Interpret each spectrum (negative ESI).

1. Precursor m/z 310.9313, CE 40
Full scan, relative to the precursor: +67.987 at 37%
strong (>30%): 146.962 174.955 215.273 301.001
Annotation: Reads as inorganic or metal-containing ion. This scan alone may not settle the call. Confidence 0.78. RT 3.3 min.

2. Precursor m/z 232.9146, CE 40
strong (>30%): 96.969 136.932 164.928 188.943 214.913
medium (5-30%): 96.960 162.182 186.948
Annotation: Reads as inorganic or metal-containing ion. Confidence 0.80. The spectrum may be mixed. RT 3.3 min.

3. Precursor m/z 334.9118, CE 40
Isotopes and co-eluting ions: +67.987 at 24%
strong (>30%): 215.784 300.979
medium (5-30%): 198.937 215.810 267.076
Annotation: Reads as inorganic or metal-containing ion. Confidence 0.65. RT 3.3 min.

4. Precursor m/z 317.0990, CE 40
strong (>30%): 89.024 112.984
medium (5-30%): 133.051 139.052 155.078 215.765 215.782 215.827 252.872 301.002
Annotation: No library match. No confident formula. The spectrum may be mixed. RT 3.3 min.

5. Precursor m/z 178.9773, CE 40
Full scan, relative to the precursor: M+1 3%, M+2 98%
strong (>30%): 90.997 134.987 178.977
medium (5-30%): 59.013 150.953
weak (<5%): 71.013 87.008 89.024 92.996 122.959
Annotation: Reads as inorganic or metal-containing ion. This scan alone may not settle the call. Confidence 0.78. RT 3.3 min.

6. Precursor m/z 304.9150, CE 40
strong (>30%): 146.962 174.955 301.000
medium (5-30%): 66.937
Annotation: Reads as inorganic or metal-containing ion. Confidence 0.65. The spectrum may be mixed. RT 3.3 min.

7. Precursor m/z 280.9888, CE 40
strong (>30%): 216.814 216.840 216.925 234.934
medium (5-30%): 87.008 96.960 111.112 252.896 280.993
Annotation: Reads as inorganic or metal-containing ion. Confidence 0.65. The spectrum may be mixed. RT 3.3 min.

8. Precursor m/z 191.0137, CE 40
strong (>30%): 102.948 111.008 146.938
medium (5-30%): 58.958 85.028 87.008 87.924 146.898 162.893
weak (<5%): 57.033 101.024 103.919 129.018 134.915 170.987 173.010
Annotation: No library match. No confident formula. The spectrum may be mixed. RT 3.3 min.

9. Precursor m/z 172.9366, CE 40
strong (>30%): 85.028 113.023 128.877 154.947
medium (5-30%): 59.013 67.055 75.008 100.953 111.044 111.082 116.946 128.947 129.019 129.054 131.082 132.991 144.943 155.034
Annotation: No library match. No confident formula. The spectrum may be mixed. RT 3.3 min.

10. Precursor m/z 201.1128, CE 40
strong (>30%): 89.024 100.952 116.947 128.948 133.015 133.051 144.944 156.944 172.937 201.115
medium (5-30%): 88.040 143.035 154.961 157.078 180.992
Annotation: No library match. No confident formula. The spectrum may be mixed. RT 3.3 min.

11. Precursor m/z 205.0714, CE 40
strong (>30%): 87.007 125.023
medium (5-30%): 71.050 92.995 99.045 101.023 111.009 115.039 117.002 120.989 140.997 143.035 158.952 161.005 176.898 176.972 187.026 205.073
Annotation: Main product ions: 125.023 C6H5O3-, 87.007 C3H3O3-. Tentative composition C8H13O6-. Confidence 0.60. The spectrum may be mixed. RT 3.3 min.

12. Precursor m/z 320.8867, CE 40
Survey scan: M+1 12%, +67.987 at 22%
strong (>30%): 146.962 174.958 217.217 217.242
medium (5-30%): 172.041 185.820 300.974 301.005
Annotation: Reads as inorganic or metal-containing ion. This scan alone may not settle the call. Confidence 0.78. RT 3.3 min.

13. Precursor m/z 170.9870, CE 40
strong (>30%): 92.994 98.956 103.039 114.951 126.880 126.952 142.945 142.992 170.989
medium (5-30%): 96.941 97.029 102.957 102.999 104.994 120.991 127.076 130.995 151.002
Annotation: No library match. No confident formula. Precursor loses CO to 142.992. The spectrum may be mixed. RT 3.3 min.

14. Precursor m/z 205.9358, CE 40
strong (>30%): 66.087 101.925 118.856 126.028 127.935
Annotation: Reads as inorganic or metal-containing ion. This scan alone may not settle the call. Confidence 0.78. The spectrum may be mixed. RT 3.3 min.

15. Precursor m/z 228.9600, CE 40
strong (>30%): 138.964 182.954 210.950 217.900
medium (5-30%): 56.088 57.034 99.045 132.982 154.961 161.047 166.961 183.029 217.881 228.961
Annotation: Reads as inorganic or metal-containing ion. Confidence 0.80. The spectrum may be mixed. RT 3.3 min.

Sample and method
Sample origin: Triticum aestivum
MS platform: Thermo Q Exactive HF-X Orbitrap
Preparation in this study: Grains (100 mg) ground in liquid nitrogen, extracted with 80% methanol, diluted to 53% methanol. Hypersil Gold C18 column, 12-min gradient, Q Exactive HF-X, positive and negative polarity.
Material: grain
Extract: 80% methanol
Strain: Zhoumai 22
Method: negative polarity, C18
Sample: sample source: wheat grains
Project: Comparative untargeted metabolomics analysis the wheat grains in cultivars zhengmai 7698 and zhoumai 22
